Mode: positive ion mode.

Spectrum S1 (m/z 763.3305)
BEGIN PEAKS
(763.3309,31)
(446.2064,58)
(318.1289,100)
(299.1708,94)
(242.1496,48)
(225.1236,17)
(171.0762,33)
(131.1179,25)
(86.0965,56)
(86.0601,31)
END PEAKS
Low-mass fragments fit 171.0762 C7H11N2O3+, 131.1179 C6H15N2O+, 86.0965 C5H12N+, 86.0601 C4H8NO+. tR 32 s.

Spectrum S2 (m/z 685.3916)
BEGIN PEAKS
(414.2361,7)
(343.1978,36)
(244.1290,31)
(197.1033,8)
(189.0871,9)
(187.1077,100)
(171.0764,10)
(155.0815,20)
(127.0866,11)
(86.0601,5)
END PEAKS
Tentative composition C30H53N8O10+. Estimated probability 0.75. tR 34 s.
Fragment ions: 86.0601 C4H8NO+ | 127.0866 C6H11N2O+ | 155.0815 C7H11N2O2+ | 171.0764 C7H11N2O3+ | 187.1077 C8H15N2O3+ | 189.0871 C7H13N2O4+ | 197.1033 C8H13N4O2+ | 244.1290 C10H18N3O4+
Ranked candidates for C15H26N4O5 [2M+H]+: CC(NC(=O)C1CCCN1C(=O)CNC(=O)C(N)C(C)C)C(=O)O (in silico) 0.22 | none of these 0.78

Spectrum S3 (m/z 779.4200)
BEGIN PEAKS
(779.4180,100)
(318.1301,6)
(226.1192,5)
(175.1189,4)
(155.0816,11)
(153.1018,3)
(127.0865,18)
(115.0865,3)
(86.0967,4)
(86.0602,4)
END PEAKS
Low-mass fragments fit 155.0816 C7H11N2O2+, 127.0865 C6H11N2O+, 115.0865 C5H11N2O+, 86.0967 C5H12N+, 86.0602 C4H8NO+. tR 41 s.

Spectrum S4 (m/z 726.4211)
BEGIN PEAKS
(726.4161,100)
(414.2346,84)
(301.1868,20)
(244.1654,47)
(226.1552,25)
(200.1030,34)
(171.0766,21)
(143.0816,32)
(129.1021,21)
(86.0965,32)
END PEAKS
Low-mass fragments fit 171.0766 C7H11N2O3+, 143.0816 C6H11N2O2+, 129.1021 C6H13N2O+, 86.0965 C5H12N+. tR 84 s.

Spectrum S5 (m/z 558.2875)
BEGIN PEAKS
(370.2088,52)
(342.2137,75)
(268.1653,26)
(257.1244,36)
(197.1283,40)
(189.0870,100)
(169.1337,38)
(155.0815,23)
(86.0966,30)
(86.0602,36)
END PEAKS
Ion C23H40N7O9+, likely [M+H]+ of C23H39N7O9; structure open. Estimated probability 0.74. tR 90 s.
Fragment ions: 86.0602 C4H8NO+ | 86.0966 C5H12N+ | 155.0815 C7H11N2O2+ | 169.1337 C9H17N2O+ | 189.0870 C7H13N2O4+ | 197.1283 C10H17N2O2+ | 257.1244 C10H17N4O4+ | 268.1653 C13H22N3O3+ | 342.2137 C15H28N5O4+ | 370.2088 C16H28N5O5+

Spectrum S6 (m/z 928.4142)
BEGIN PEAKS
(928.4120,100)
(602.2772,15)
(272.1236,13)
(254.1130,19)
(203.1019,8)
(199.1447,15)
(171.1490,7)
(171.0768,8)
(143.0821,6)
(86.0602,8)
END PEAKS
Low-mass fragments fit 171.1490 C9H19N2O+, 171.0768 C7H11N2O3+, 143.0821 C6H11N2O2+, 86.0602 C4H8NO+. tR 93 s.

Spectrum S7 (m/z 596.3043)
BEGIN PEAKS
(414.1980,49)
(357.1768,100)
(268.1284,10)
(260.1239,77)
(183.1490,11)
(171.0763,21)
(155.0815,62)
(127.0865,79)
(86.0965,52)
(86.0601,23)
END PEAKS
Ion C26H42N7O9+, likely [M+H]+ of C26H41N7O9; structure open. This scan alone may not settle the call. Estimated probability 0.76. tR 97 s.
Fragment ions: 86.0601 C4H8NO+ | 86.0965 C5H12N+ | 127.0865 C6H11N2O+ | 155.0815 C7H11N2O2+ | 171.0763 C7H11N2O3+ | 183.1490 C10H19N2O+ | 260.1239 C10H18N3O5+ | 268.1284 C12H18N3O4+ | 357.1768 C15H25N4O6+ | 414.1980 C17H28N5O7+
Ranked candidates for C26H41N7O9 [M+H]+: CC(C)C(NC(=O)CN)C(=O)N1CCCC1C(=O)NCC(=O)N1CCCC1C(=O)N1CC(O)CC1C(=O)NCC(=O)O (in silico) 0.11 | none of these 0.89

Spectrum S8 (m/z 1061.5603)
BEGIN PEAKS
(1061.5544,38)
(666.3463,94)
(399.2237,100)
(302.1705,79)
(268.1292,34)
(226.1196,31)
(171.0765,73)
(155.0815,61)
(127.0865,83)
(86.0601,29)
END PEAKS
Low-mass fragments fit 171.0765 C7H11N2O3+, 155.0815 C7H11N2O2+, 127.0865 C6H11N2O+, 86.0601 C4H8NO+. tR 144 s.

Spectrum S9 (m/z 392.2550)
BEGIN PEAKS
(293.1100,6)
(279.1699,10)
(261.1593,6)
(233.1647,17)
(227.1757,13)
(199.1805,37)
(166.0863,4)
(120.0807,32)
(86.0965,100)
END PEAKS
Tentatively Leu-Ile-Phe, CCC(C)C(NC(=O)C(N)CC(C)C)C(=O)NC(Cc1ccccc1)C(=O)O or a related isomer (C21H33N3O4, [M+H]+). Likely class: Polypeptides. Estimated probability 0.52. tR 168 s.
Fragment ions: 86.0965 C5H12N+ | 120.0807 C8H10N+ | 199.1805 C11H23N2O+ | 227.1757 C12H23N2O2+ | 233.1647 C14H21N2O+ | 261.1593 C15H21N2O2+ | 279.1699 C15H23N2O3+
Ranked candidates for C21H33N3O4 [M+H]+: Leu-Leu-Phe, CC(C)CC(N)C(=O)NC(CC(C)C)C(=O)NC(Cc1ccccc1)C(=O)O 0.14 | Ile-Leu-Phe, CCC(C)C(N)C(=O)NC(CC(C)C)C(=O)NC(Cc1ccccc1)C(=O)O 0.05 | Ile-Ile-Phe, CCC(C)C(N)C(=O)NC(C(=O)NC(Cc1ccccc1)C(=O)O)C(C)CC 0.04 | Leu-Ile-Phe, CCC(C)C(NC(=O)C(N)CC(C)C)C(=O)NC(Cc1ccccc1)C(=O)O 0.03 | none of these 0.74

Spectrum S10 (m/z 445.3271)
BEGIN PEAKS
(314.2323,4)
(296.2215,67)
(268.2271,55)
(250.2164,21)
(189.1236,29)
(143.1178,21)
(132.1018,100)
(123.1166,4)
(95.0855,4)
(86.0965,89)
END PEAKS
Tentative composition C23H45N2O6+. Likely class: Carboxylic acids and derivatives. Estimated probability 0.74. tR 257 s.
Fragment ions: 86.0965 C5H12N+ | 132.1018 C6H14NO2+ | 143.1178 C7H15N2O+ | 189.1236 C8H17N2O3+ | 250.2164 C16H28NO+ | 268.2271 C16H30NO2+ | 296.2215 C17H30NO3+ | 314.2323 C17H32NO4+

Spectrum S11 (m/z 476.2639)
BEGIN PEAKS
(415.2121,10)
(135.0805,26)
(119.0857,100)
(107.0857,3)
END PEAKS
Candidate ion formulas, none certain: C26H38NO7+ (score 0.79, explains 87%). If C26H38NO7+: assigned ions: 415.2121 C24H31O6+, 135.0805 C9H11O+, 119.0857 C9H11+. tR 290 s.

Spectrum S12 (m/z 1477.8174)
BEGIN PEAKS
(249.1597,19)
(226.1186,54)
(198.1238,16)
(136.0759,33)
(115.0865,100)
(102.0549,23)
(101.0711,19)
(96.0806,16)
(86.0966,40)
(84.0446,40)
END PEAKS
Ion C73H113N12O20+, likely [M+H]+ of C73H112N12O20; structure open. Likely class: Peptidomimetics. Estimated probability 0.98. tR 300 s.
Fragment ions: 84.0446 C4H6NO+ | 86.0966 C5H12N+ | 96.0806 C6H10N+ | 101.0711 C4H9N2O+ | 102.0549 C4H8NO2+ | 115.0865 C5H11N2O+ | 136.0759 C8H10NO+ | 198.1238 C9H16N3O2+ | 226.1186 C10H16N3O3+ | 249.1597 C14H21N2O2+
Ranked candidates for C73H112N12O20 [M+H]+: CCC(C)CCCCCCCCCCC(O)CC(=O)NC(CCC(=O)O)C(=O)NC(CCCN)C(=O)NC1Cc2ccc(cc2)OC(=O)C(C(C)CC)NC(=O)C(Cc2ccc(O)cc2)NC(=O)C(CCC(N)=O)NC(=O)C2CCCN2C(=O)C(C)NC(=O)C(CCC(=O)O)NC(=O)C(C(C)O)NC1=O 0.30 | CCCCCCCCCCCCCCC(O)CC(=O)NC(CCC(=O)O)C(=O)NC(CCCN)C(=O)NC1Cc2ccc(cc2)OC(=O)C(C(C)CC)NC(=O)C(Cc2ccc(O)cc2)NC(=O)C(CCC(N)=O)NC(=O)C2CCCN2C(=O)C(C)NC(=O)C(CCC(=O)O)NC(=O)C(C(C)O)NC1=O 0.07 | SNA-60-367-4, CCC1NC(=O)C(CCC(=O)O)NC(=O)C(C(C)O)NC(=O)C(NC(=O)C(CCCN)NC(=O)C(CCC(=O)O)NC(=O)CC(O)CCCCCCCCCCC(C)C)Cc2ccc(cc2)OC(=O)C(C(C)CC)NC(=O)C(Cc2ccc(O)cc2)NC(=O)C(CCC(N)=O)NC(=O)C2CCCN2C1=O 0.06 | CCC(C)C1NC(=O)C(Cc2ccc(O)cc2)NC(=O)C(CCC(N)=O)NC(=O)C2CCCN2C(=O)C(C)NC(=O)C(CCC(=O)O)NC(=O)C(C(C)O)NC(=O)C(NC(=O)C(CCCN)NC(=O)C(CCC(=O)O)NC(=O)CC(O)CCCCCCCCCCCC(C)C)Cc2ccc(cc2)OC1=O (in silico) 0.05 | none of these 0.52

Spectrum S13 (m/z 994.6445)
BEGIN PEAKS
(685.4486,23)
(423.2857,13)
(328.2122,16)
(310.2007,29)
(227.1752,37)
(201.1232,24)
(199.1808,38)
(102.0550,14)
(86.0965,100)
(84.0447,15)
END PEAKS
Ion C50H88N7O13+, likely [M+H]+ of C50H87N7O13; structure open. Likely class: Peptidomimetics. Estimated probability 0.94. tR 332 s.
Fragment ions: 84.0447 C4H6NO+ | 86.0965 C5H12N+ | 102.0550 C4H8NO2+ | 199.1808 C11H23N2O+ | 201.1232 C9H17N2O3+ | 227.1752 C12H23N2O2+ | 310.2007 C17H28NO4+
Ranked candidates for C50H87N7O13 [M+H]+: CCCCCCCCCC1CC(=O)NC(CCC(=O)O)C(=O)NC(CC(C)C)C(=O)NC(CC(C)C)C(=O)NC(C(C)C)C(=O)NC(CC(=O)O)C(=O)NC(CC(C)C)C(=O)NC(CC(C)C)C(=O)O1 0.23 | Lipopeptide NO, CC(C)CCCCCCC1CC(=O)NC(CCC(=O)O)C(=O)NC(CC(C)C)C(=O)NC(CC(C)C)C(=O)NC(C(C)C)C(=O)NC(CC(=O)O)C(=O)NC(CC(C)C)C(=O)NC(CC(C)C)C(=O)O1 0.20 | none of these 0.57

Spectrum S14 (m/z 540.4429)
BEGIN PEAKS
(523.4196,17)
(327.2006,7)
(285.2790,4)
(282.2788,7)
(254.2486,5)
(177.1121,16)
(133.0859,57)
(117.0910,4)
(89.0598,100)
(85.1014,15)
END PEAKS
Low-mass fragments fit 133.0859 C6H13O3+, 89.0598 C4H9O2+, 85.1014 C6H13+. tR 342 s.

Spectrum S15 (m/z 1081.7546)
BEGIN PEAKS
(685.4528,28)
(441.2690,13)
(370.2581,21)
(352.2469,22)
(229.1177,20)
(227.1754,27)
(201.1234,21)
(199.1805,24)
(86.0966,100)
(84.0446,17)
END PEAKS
Low-mass fragments fit 86.0966 C5H12N+, 84.0446 C4H6NO+. tR 345 s.

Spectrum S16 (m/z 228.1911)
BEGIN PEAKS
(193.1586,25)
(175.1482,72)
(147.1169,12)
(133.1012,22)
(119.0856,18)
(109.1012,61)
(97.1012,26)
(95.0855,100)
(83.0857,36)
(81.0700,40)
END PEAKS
Unassigned. tR 346 s.

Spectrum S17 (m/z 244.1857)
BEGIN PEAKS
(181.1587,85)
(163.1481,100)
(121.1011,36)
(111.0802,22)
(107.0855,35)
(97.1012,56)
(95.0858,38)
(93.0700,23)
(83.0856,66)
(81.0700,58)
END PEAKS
Low-mass fragments fit 97.1012 C7H13+, 95.0858 C7H11+, 83.0856 C6H11+, 81.0700 C6H9+. tR 346 s.

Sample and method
Organism: Bacillus
Acquired on: Q Exactive
Preparation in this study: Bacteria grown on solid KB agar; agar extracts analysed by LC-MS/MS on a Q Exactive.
Sample: time: 48 h; strain: FZB42
Dataset: Pseud Bac interaction
